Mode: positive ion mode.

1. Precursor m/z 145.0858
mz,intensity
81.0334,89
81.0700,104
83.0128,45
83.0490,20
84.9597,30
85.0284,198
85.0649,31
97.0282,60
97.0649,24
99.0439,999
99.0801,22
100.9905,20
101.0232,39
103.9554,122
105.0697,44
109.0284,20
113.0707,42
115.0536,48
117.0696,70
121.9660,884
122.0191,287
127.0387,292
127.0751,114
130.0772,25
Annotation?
Ion C7H13O3+, likely [M+H]+ of C7H12O3; structure open. RT = 38 s

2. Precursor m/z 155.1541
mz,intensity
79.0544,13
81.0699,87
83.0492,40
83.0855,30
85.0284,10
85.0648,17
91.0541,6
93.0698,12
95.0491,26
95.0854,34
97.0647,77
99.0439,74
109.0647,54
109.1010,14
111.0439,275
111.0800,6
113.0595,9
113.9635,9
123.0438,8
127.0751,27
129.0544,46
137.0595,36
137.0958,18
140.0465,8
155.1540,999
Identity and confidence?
Ion formula probably C9H19N2+. This ion alone may not settle the call. RT = 73 s

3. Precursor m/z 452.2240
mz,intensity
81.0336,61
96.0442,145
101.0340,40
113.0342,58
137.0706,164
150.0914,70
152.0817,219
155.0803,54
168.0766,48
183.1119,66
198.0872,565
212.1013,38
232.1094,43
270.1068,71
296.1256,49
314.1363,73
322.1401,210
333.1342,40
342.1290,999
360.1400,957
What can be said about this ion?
Fragments with one fitting formula: 150.0914 C9H12NO+, 113.0342 C4H5N2O2+, 81.0336 C5H5O+. RT = 47 s

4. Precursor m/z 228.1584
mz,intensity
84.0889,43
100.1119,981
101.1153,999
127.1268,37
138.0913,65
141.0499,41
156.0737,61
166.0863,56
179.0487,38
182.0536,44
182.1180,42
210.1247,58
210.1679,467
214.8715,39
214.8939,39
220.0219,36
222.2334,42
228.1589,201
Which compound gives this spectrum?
Ion formula probably C12H22NO3+. This scan alone may not settle the call. RT = 75 s

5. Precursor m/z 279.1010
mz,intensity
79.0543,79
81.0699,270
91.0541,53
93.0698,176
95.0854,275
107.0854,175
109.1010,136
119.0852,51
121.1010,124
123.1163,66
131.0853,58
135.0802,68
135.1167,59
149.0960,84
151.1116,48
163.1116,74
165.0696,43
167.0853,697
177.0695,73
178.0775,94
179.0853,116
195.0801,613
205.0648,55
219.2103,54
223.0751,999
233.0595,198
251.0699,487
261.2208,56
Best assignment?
Ion C18H15O3+, likely [M+H]+ of C18H14O3; structure open. RT = 352 s.
Fragment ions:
  m/z 79.0543 C6H7+
  m/z 81.0699 C6H9+
  m/z 91.0541 C7H7+
  m/z 93.0698 C7H9+
  m/z 131.0853 C10H11+
  m/z 165.0696 C13H9+
  m/z 167.0853 C13H11+
  m/z 177.0695 C14H9+
  m/z 179.0853 C14H11+
  m/z 195.0801 C14H11O+ (C4H4O2 lost)
  m/z 205.0648 C15H9O+ (C3H6O2 lost)
  m/z 223.0751 C15H11O2+ (C3H4O lost)
  m/z 233.0595 C16H9O2+ (C2H6O lost)
  m/z 251.0699 C16H11O3+ (C2H4 lost)
Chance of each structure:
  2-ethoxy-3-phenylnaphthalene-1,4-dione, CCOC1=C(c2ccccc2)C(=O)c2ccccc2C1=O as [M+H]+ (49%)
  2-ethoxy-6-phenylnaphthalene-1,4-dione, CCOC1=CC(=O)c2cc(-c3ccccc3)ccc2C1=O as [M+H]+ (7%)
  ethyl 2-[3-(2-hydroxyphenyl)prop-2-enoyl]benzoate, CCOC(=O)c1ccccc1C(=O)C=Cc1ccccc1O as [M+H-H2O]+ (4%)
  CCOC1=C(c2ccccc2)C(=O)C(=O)c2ccccc21 as [M+H]+ (in silico) (3%)
  not listed (37%)

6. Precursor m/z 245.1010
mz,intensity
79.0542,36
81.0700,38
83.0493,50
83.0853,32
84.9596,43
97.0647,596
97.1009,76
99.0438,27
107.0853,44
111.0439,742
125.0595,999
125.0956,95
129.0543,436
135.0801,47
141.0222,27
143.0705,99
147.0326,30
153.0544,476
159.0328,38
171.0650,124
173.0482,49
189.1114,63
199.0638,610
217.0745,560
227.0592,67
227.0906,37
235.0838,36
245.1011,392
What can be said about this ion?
Ion formula probably C9H18NaO6+. RT = 58 s.
Fragment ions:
  m/z 83.0493 C5H7O+
  m/z 97.0647 C6H9O+
  m/z 97.1009 C7H13+
  m/z 107.0853 C8H11+
  m/z 111.0439 C6H7O2+
  m/z 125.0595 C7H9O2+
  m/z 129.0543 C6H9O3+
  m/z 143.0705 C7H11O3+
  m/z 153.0544 C8H9O3+ (CH9NaO3 lost)
  m/z 171.0650 C8H11O4+ (CH7NaO2 lost)
  m/z 245.1011 C9H18NaO6+ precursor
Chance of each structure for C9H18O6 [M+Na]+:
  3-[2-[2-(2-hydroxyethoxy)ethoxy]ethoxy]propanoic acid, O=C(O)CCOCCOCCOCCO (in silico) (10%)
  not listed (90%)

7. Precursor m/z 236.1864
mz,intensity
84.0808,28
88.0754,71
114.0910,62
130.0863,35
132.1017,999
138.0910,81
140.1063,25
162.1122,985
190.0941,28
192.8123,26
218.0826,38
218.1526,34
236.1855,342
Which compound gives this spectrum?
Fragments with one fitting formula: 88.0754 C4H10NO+. Tentative formulas, best first: C11H26NO4+ 0.27. RT = 95 s

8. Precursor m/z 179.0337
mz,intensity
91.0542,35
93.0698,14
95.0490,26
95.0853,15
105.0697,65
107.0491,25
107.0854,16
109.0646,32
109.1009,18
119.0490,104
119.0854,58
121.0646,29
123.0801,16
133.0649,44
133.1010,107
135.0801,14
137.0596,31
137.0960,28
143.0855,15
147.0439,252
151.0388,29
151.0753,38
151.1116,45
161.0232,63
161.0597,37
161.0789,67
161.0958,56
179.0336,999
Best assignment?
Ion C9H7O4+, likely [M+H]+ of C9H6O4; structure open. RT = 108 s

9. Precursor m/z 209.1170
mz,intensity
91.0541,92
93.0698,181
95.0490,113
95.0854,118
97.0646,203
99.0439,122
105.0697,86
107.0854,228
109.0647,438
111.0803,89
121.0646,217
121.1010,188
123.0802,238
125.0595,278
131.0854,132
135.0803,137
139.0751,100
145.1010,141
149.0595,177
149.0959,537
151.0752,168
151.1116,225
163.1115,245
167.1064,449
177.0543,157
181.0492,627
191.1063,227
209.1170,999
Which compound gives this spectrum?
Ion formula C12H17O3+; adduct and structure open. RT = 140 s.
Fragment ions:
  m/z 91.0541 C7H7+
  m/z 93.0698 C7H9+
  m/z 95.0490 C6H7O+
  m/z 95.0854 C7H11+
  m/z 97.0646 C6H9O+
  m/z 99.0439 C5H7O2+
  m/z 105.0697 C8H9+
  m/z 107.0854 C8H11+
  m/z 109.0647 C7H9O+
  m/z 111.0803 C7H11O+ (C5H6O2 lost)
  m/z 121.0646 C8H9O+ (C4H8O2 lost)
  m/z 125.0595 C7H9O2+ (C5H8O lost)
  m/z 131.0854 C10H11+ (C2H6O3 lost)
  m/z 139.0751 C8H11O2+ (C4H6O lost)
  m/z 145.1010 C11H13+ (CH2O2 + H2O lost)
  m/z 149.0595 C9H9O2+ (C3H8O lost)
  m/z 149.0959 C10H13O+ (C2H4O2 lost)
  m/z 151.0752 C9H11O2+ (C3H6O lost)
  m/z 151.1116 C10H15O+ (C2H2O2 lost)
  m/z 163.1115 C11H15O+ (CH2O2 lost)
  m/z 167.1064 C10H15O2+ (C2H2O lost)
  m/z 191.1063 C12H15O2+ (H2O lost)
  m/z 209.1170 C12H17O3+ precursor

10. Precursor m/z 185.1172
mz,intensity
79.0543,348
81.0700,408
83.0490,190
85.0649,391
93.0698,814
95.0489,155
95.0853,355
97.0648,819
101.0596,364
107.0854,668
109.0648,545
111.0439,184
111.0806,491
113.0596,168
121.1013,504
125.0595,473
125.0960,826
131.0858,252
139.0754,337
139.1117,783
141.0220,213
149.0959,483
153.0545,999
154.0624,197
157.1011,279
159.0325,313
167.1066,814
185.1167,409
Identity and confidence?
Ion C10H17O3+, likely [M+H]+ of C10H16O3; structure open. RT = 177 s.
Fragment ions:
  m/z 79.0543 C6H7+
  m/z 81.0700 C6H9+
  m/z 83.0490 C5H7O+
  m/z 85.0649 C5H9O+
  m/z 93.0698 C7H9+ (C3H8O3 lost)
  m/z 95.0489 C6H7O+ (C4H10O2 lost)
  m/z 95.0853 C7H11+ (C3H6O3 lost)
  m/z 97.0648 C6H9O+ (C4H8O2 lost)
  m/z 101.0596 C5H9O2+ (C5H8O lost)
  m/z 107.0854 C8H11+ (C2H6O3 lost)
  m/z 109.0648 C7H9O+ (C3H8O2 lost)
  m/z 111.0439 C6H7O2+ (C4H10O lost)
  m/z 111.0806 C7H11O+ (C3H6O2 lost)
  m/z 113.0596 C6H9O2+ (C4H8O lost)
  m/z 125.0595 C7H9O2+ (C3H8O lost)
  m/z 131.0858 C10H11+ (3 H2O lost)
  m/z 139.0754 C8H11O2+ (C2H6O lost)
  m/z 139.1117 C9H15O+ (CH2O2 lost)
  m/z 149.0959 C10H13O+ (2 H2O lost)
  m/z 167.1066 C10H15O2+ (H2O lost)
  m/z 185.1167 C10H17O3+ precursor

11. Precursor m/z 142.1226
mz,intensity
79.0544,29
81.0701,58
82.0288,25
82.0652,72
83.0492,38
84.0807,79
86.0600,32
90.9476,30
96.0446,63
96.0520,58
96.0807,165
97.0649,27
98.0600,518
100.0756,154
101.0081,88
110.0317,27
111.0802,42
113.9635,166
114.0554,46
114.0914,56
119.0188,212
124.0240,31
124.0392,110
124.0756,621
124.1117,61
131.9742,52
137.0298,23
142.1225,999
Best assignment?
Ion formula C8H16NO+; adduct and structure open. RT = 27 s

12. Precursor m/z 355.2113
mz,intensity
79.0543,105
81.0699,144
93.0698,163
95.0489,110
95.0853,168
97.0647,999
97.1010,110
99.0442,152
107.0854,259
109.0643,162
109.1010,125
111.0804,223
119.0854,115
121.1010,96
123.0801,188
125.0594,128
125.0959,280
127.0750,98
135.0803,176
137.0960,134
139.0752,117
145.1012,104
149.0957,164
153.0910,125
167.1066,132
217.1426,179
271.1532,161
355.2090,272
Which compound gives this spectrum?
Ion formula probably C19H31O6+. This ion alone may not settle the call. RT = 204 s.
Fragment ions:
  m/z 79.0543 C6H7+
  m/z 81.0699 C6H9+
  m/z 93.0698 C7H9+
  m/z 95.0489 C6H7O+
  m/z 95.0853 C7H11+
  m/z 97.0647 C6H9O+
  m/z 97.1010 C7H13+
  m/z 99.0442 C5H7O2+
  m/z 107.0854 C8H11+
  m/z 109.0643 C7H9O+
  m/z 109.1010 C8H13+
  m/z 111.0804 C7H11O+
  m/z 119.0854 C9H11+
  m/z 125.0594 C7H9O2+
  m/z 127.0750 C7H11O2+
  m/z 137.0960 C9H13O+
  m/z 139.0752 C8H11O2+
  m/z 145.1012 C11H13+
  m/z 149.0957 C10H13O+
  m/z 153.0910 C9H13O2+
  m/z 167.1066 C10H15O2+
  m/z 217.1426 C11H21O4+
  m/z 271.1532 C14H23O5+ (C5H8O lost)
  m/z 355.2090 C19H31O6+ precursor

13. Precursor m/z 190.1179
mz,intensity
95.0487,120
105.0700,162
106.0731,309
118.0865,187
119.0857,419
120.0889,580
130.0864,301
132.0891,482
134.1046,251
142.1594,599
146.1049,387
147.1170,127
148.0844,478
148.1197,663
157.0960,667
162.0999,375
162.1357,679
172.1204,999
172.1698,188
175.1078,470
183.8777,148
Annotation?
Fragments with one fitting formula: 130.0864 C6H12NO2+, 118.0865 C5H12NO2+. RT = 143 s

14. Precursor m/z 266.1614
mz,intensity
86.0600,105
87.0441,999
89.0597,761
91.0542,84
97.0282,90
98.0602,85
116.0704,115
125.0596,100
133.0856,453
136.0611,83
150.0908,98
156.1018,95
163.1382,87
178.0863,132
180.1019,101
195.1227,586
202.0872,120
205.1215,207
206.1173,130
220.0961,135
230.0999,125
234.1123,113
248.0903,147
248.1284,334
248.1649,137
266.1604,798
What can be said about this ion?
Fragments with one fitting formula: 116.0704 C5H10NO2+, 91.0542 C7H7+, 89.0597 C4H9O2+, 87.0441 C4H7O2+, 86.0600 C4H8NO+. RT = 31 s

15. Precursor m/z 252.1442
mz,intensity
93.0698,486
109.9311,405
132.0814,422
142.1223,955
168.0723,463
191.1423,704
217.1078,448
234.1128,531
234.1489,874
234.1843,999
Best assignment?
Ion formula probably C10H22NO6+. This ion alone may not settle the call. RT = 126 s

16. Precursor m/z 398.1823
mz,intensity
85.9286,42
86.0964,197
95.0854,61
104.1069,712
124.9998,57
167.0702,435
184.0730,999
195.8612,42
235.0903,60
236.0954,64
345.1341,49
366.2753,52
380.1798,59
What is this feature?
Fragments with one fitting formula: 104.1069 C5H14NO+, 95.0854 C7H11+, 86.0964 C5H12N+. RT = 129 s

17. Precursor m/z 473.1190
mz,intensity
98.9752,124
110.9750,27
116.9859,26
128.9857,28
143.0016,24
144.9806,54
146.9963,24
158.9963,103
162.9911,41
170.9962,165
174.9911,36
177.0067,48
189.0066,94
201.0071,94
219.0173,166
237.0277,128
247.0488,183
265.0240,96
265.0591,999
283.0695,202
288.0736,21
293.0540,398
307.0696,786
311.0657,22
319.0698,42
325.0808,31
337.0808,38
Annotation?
Tentative formulas, best first: C14H27N4O10P2+ 0.45; C13H31O14P2+ 0.11. RT = 22 s

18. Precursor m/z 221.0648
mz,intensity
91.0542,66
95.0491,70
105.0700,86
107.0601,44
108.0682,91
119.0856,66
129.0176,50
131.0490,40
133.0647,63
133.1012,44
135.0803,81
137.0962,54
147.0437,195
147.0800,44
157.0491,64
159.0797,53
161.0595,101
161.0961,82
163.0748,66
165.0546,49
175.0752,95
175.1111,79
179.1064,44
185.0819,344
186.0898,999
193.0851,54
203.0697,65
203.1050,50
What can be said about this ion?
Fragments with one fitting formula: 119.0856 C9H11+, 105.0700 C8H9+, 95.0491 C6H7O+, 91.0542 C7H7+. RT = 48 s

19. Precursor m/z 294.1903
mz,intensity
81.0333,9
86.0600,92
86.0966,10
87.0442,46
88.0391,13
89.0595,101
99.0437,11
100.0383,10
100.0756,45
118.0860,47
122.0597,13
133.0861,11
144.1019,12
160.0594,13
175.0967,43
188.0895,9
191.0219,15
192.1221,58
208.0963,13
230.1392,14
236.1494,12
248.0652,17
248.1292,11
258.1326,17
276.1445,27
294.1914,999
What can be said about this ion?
Ion formula probably C13H28NO6+. RT = 31 s.
Fragment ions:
  m/z 81.0333 C5H5O+
  m/z 86.0600 C4H8NO+
  m/z 86.0966 C5H12N+
  m/z 87.0442 C4H7O2+
  m/z 88.0391 C3H6NO2+
  m/z 89.0595 C4H9O2+
  m/z 99.0437 C5H7O2+
  m/z 100.0383 C4H6NO2+
  m/z 100.0756 C5H10NO+
  m/z 118.0860 C5H12NO2+
  m/z 122.0597 C7H8NO+
  m/z 133.0861 C6H13O3+
  m/z 144.1019 C7H14NO2+
  m/z 160.0594 C6H10NO4+
  m/z 175.0967 C8H15O4+
  m/z 192.1221 C8H18NO4+
  m/z 230.1392 C11H20NO4+ (C2H8O2 lost)
  m/z 236.1494 C10H22NO5+ (C3H6O lost)
  m/z 294.1914 C13H28NO6+ precursor
Chance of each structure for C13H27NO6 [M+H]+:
  1,4,7,10,13,16-hexaoxacyclooctadec-2-ylmethanamine, NCC1COCCOCCOCCOCCOCCO1 (48%)
  not listed (52%)

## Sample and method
Source given for the study: Homo sapiens
Mass spectrometer: Q Exactive
Material: surface swab
Extract: ethanol
Setting: house
Data set: Homechem LCMS data
